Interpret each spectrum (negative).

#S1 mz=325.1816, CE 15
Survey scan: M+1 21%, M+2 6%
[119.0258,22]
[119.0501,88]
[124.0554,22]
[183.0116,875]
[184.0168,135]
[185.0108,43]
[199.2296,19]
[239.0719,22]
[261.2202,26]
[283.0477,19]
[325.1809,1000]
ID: Reads as iron adduct ion (FeC12H33N2O4-). RT 13.2 min.

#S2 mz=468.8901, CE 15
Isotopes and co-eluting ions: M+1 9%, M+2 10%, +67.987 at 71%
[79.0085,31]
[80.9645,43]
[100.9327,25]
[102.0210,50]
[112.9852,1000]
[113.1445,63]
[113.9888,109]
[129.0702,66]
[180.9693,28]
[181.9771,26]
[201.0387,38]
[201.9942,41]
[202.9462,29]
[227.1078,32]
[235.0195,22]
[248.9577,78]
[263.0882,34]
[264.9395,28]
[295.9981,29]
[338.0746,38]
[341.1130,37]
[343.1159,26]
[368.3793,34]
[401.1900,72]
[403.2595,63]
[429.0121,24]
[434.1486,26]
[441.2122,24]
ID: Likely inorganic or metal-containing ion. RT 13.3 min.

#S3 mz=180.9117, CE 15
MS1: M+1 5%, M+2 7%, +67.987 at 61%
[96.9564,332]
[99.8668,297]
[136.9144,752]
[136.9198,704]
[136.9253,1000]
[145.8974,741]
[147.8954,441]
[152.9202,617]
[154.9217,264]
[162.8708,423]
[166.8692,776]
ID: Likely inorganic or metal-containing ion. A better scan would help confirm this. RT 13.6 min.

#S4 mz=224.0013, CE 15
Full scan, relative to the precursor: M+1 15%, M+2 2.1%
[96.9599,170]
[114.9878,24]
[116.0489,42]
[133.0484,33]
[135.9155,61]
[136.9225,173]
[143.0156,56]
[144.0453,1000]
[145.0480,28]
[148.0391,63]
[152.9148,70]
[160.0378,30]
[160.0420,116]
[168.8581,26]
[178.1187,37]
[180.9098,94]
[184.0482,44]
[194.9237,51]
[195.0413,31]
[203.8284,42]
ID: Formula candidates: C9H6NO4S-, score 0.22. Mass differences fit SO3 to 144.0453. RT 13.6 min.

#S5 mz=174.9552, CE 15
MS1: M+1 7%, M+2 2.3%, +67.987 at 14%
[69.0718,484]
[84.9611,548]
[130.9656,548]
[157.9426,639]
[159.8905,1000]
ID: Likely inorganic or metal-containing ion. A better scan would help confirm this. RT 13.7 min.

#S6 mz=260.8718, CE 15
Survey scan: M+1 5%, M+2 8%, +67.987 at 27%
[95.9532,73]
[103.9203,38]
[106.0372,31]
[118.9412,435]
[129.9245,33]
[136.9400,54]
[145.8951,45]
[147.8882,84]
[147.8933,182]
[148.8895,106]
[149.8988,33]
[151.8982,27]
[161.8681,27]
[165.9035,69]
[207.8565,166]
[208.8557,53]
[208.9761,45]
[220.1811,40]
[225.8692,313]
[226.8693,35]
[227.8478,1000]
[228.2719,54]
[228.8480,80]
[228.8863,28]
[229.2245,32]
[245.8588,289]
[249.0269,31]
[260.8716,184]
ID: Likely inorganic or metal-containing ion. RT 14.1 min.

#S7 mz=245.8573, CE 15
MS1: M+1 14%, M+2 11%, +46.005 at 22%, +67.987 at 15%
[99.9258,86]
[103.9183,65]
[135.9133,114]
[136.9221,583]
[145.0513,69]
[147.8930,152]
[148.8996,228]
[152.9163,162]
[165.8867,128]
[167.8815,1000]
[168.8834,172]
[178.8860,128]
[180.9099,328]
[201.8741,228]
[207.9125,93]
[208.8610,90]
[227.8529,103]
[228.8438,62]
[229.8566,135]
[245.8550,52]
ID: Likely inorganic or metal-containing ion. A better scan would help confirm this. RT 14.3 min.

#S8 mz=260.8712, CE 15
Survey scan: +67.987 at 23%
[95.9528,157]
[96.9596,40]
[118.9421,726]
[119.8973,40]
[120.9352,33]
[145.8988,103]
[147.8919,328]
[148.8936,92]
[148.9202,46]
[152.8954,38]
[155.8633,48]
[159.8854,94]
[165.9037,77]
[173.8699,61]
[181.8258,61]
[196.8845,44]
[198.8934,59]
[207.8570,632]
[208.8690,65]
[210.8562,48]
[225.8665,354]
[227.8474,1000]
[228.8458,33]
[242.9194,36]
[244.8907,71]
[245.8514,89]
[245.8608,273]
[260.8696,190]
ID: Likely inorganic or metal-containing ion. RT 14.6 min.

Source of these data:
Mass spectrometer: Waters SYNAPT G2-S
